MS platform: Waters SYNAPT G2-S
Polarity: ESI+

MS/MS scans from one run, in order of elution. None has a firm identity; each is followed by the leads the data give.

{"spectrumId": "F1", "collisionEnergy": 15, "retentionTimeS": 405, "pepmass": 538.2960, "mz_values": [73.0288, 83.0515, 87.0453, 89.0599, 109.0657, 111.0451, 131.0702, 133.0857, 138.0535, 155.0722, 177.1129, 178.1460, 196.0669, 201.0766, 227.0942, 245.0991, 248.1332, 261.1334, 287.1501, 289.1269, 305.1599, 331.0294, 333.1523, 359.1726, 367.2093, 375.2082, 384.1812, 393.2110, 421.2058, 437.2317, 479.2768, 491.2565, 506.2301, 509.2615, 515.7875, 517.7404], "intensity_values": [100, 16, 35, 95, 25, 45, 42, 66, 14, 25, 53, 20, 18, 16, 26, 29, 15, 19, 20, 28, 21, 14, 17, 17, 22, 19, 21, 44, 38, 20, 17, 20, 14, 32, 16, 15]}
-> Likely multiply charged ion. This ion alone may not settle the call. (p = 0.90)

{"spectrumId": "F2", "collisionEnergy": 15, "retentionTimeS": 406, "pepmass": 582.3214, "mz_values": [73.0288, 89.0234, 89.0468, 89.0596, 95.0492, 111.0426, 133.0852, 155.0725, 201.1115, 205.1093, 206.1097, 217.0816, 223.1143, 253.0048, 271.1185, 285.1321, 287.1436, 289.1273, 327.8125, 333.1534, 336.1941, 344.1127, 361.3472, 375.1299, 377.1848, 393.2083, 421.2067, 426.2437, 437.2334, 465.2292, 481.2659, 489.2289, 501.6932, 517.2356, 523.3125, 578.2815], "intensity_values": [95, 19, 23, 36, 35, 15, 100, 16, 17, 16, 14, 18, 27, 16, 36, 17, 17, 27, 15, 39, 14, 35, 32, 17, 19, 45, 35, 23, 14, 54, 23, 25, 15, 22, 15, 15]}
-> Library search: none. No formula scored well. The spectrum may be mixed.

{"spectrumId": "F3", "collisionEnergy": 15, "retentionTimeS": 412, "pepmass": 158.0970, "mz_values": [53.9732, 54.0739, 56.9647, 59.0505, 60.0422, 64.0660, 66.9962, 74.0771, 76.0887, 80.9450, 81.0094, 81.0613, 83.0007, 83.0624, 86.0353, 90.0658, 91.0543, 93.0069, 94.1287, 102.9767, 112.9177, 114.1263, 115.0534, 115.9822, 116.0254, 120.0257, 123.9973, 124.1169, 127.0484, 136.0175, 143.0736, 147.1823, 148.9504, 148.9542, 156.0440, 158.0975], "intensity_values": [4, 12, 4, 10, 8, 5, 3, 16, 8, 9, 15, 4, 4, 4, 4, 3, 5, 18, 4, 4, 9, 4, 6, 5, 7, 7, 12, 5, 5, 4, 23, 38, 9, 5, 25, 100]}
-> Best ion formula, uncertain: C11H12N+. The call may need more than this one scan. Much of the strong signal is not assigned to this ion.

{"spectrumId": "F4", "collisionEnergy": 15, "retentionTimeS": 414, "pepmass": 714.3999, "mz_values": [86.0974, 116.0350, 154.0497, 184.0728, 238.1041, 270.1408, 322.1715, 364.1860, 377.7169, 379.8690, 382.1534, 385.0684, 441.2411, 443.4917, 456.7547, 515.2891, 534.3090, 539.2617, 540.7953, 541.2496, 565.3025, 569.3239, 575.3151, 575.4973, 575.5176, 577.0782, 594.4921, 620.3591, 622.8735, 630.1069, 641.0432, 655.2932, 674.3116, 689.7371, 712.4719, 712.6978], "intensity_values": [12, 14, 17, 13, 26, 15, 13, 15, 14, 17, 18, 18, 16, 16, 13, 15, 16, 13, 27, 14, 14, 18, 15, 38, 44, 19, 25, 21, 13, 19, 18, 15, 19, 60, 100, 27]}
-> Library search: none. No formula scored well. The spectrum may be mixed.

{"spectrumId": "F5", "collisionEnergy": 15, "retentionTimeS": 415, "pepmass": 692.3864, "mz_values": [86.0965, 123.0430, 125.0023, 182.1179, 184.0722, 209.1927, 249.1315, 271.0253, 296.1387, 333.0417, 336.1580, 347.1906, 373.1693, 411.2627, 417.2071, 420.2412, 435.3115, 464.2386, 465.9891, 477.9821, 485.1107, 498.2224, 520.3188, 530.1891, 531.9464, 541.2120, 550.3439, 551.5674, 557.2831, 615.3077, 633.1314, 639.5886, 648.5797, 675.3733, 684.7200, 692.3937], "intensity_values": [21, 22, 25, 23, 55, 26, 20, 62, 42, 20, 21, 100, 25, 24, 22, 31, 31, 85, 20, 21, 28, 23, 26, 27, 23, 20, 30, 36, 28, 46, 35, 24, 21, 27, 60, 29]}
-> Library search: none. No formula scored well. The spectrum may be mixed.

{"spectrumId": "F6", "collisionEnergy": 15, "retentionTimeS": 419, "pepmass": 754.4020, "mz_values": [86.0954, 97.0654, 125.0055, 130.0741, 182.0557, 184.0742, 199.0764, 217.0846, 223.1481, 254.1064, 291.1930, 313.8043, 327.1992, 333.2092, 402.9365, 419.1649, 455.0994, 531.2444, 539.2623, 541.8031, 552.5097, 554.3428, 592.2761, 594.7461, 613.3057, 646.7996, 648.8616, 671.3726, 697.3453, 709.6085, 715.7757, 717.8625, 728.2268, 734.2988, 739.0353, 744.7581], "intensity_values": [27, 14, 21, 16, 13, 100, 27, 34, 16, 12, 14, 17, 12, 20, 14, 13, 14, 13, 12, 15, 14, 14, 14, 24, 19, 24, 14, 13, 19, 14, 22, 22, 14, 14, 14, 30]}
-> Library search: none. No formula scored well. The spectrum may be mixed.

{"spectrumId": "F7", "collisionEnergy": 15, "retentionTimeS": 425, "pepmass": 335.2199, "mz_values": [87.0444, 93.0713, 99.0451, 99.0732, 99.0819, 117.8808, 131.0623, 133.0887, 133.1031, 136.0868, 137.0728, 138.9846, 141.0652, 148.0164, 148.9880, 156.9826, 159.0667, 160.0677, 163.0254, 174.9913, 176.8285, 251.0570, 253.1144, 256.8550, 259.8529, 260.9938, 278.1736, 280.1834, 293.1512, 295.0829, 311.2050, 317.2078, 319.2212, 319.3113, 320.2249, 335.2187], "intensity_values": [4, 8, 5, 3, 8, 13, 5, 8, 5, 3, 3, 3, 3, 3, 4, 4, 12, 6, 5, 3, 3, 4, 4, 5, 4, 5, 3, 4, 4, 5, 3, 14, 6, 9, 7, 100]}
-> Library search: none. No formula scored well.

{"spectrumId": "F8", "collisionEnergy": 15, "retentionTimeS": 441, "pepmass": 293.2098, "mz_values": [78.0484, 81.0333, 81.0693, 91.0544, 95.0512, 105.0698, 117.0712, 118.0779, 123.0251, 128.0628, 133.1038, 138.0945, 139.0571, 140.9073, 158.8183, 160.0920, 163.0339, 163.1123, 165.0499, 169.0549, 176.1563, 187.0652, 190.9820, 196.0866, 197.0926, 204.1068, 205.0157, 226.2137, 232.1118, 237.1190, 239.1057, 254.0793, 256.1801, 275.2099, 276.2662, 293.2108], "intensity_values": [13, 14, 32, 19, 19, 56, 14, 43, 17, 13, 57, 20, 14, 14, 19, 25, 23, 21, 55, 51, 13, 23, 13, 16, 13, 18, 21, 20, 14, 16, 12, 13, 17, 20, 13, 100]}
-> Best ion formula, uncertain: C18H29O3+. A better scan would help confirm this. Much of the strong signal is not assigned to this ion.

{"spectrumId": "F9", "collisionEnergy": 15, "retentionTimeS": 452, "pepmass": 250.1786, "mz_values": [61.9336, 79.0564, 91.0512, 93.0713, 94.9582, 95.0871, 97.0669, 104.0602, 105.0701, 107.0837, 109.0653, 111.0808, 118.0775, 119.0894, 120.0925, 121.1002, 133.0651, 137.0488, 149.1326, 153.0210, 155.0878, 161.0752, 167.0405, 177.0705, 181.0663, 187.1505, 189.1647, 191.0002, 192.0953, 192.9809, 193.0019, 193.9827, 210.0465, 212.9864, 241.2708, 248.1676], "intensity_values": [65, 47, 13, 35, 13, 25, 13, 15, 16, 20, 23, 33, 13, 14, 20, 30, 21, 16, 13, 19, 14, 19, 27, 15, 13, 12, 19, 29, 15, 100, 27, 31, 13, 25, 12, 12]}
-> Best ion formula, uncertain: C15H24NO2+. Much of the strong signal is not assigned to this ion.

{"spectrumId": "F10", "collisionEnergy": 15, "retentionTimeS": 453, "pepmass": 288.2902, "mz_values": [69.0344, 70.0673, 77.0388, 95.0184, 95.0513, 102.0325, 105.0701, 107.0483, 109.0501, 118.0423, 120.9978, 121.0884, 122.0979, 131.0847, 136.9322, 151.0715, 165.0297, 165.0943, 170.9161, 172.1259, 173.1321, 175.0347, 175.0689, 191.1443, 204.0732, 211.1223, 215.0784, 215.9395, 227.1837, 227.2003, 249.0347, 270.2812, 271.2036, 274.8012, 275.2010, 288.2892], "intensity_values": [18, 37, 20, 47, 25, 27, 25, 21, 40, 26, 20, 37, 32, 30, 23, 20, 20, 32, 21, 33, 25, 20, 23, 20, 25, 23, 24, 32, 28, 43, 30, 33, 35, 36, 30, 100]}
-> Best ion formula, uncertain: C17H38NO2+. A better scan would help confirm this. Much of the strong signal is not assigned to this ion.

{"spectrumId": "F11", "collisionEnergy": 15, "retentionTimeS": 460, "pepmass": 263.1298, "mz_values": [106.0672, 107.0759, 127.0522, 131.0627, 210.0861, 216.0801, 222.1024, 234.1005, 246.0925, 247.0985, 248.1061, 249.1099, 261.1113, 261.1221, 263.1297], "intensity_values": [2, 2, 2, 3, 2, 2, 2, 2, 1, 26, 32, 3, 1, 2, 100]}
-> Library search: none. Tentative formulas, best first: C16H15N4+, score 0.10.

{"spectrumId": "F12", "collisionEnergy": 15, "retentionTimeS": 481, "pepmass": 399.1231, "mz_values": [128.0624, 157.0659, 213.0558, 214.0589, 381.2940, 399.1230], "intensity_values": [7, 30, 100, 15, 12, 30], "ion": ["", "C11H9O+", "C13H9O3+", "", "", "C25H19O5+ precursor"]}
-> C25H19O5+; most likely C25H18O5 as [M+H]+. No structure assigned. Class: Benzene and substituted derivatives. (p = 0.72).
Chance of each structure for C25H18O5 [M+H]+: bis[4-(4-hydroxyphenoxy)phenyl]methanone, O=C(c1ccc(Oc2ccc(O)cc2)cc1)c1ccc(Oc2ccc(O)cc2)cc1: 0.17; bis[4-hydroxy-2-(4-hydroxyphenyl)phenyl]methanone, O=C(c1ccc(O)cc1-c1ccc(O)cc1)c1ccc(O)cc1-c1ccc(O)cc1: 0.08; bis[4-(3-hydroxyphenoxy)phenyl]methanone, O=C(c1ccc(Oc2cccc(O)c2)cc1)c1ccc(Oc2cccc(O)c2)cc1: 0.07; not listed: 0.68

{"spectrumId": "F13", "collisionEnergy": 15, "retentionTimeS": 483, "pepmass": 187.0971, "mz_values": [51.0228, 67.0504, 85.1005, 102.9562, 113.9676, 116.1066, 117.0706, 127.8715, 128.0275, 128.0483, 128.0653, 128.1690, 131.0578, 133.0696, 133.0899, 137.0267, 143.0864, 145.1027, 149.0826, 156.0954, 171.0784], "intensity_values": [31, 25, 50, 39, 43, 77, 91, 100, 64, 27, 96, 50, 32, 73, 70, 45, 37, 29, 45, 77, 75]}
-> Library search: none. No formula scored well.

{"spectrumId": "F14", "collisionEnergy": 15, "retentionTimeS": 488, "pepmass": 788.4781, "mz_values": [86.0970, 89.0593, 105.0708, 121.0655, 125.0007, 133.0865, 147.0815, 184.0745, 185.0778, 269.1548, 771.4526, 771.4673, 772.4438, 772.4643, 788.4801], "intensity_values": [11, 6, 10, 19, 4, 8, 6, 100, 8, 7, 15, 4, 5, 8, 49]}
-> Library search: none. No formula scored well. The spectrum may be mixed.

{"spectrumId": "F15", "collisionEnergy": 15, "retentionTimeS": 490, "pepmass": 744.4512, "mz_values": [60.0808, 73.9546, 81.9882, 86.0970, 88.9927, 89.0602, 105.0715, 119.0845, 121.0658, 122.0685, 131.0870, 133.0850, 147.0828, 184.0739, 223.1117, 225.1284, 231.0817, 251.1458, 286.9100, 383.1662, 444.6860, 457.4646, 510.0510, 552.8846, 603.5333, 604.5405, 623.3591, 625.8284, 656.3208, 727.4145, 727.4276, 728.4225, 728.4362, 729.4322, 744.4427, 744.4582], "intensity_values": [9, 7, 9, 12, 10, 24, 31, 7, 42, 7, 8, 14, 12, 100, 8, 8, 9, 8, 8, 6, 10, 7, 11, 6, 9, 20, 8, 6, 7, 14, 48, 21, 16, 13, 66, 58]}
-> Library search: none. No formula scored well. Precursor loses NH3 to 727.4276.

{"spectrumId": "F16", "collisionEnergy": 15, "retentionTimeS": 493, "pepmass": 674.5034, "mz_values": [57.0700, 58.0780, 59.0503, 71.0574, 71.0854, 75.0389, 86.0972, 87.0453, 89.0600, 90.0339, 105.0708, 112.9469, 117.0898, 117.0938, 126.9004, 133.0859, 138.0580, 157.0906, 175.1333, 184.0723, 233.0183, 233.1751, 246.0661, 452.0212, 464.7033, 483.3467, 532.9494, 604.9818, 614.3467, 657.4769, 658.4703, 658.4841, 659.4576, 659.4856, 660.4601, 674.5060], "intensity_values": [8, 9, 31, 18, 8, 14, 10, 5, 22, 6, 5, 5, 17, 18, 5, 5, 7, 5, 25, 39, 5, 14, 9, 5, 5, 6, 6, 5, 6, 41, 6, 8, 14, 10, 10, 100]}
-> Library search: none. No formula scored well. Precursor loses NH3 to 657.4769.
